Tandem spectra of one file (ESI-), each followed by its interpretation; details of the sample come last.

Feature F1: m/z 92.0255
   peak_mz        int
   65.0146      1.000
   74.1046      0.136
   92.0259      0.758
Ion C4H2N3-, likely [M-H]- of C4H3N3; structure open. A better scan would help confirm this. Confidence 0.93. RT = 96 s Collision energy 77.
Annotated peaks: m/z 65.0146 C3HN2- (loss of HCN); m/z 92.0259 precursor

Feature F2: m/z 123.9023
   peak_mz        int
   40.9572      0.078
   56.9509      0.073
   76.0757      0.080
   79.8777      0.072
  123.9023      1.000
Reads as inorganic or metal-containing ion. Confidence 0.65. RT = 348 s Collision energy 77.

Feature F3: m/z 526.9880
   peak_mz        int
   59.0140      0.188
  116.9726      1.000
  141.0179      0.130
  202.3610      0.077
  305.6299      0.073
Reads as inorganic or metal-containing ion. Confidence 0.80. RT = 544 s Collision energy 77.

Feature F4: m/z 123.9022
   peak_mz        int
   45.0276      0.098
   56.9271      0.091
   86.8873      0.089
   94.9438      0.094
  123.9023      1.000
Reads as inorganic or metal-containing ion. Confidence 0.65. RT = 502 s Collision energy 77.

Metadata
Organism or sample type: Escherichia coli
MS platform: Thermo Orbitrap Exploris 240
Preparation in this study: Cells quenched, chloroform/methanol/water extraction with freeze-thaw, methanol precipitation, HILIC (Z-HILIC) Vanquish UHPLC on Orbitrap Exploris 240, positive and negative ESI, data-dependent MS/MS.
Strain: clinical isolate
Time: 2 h
Material: bacterial cell pellet
Dose: 4x MIC
Study: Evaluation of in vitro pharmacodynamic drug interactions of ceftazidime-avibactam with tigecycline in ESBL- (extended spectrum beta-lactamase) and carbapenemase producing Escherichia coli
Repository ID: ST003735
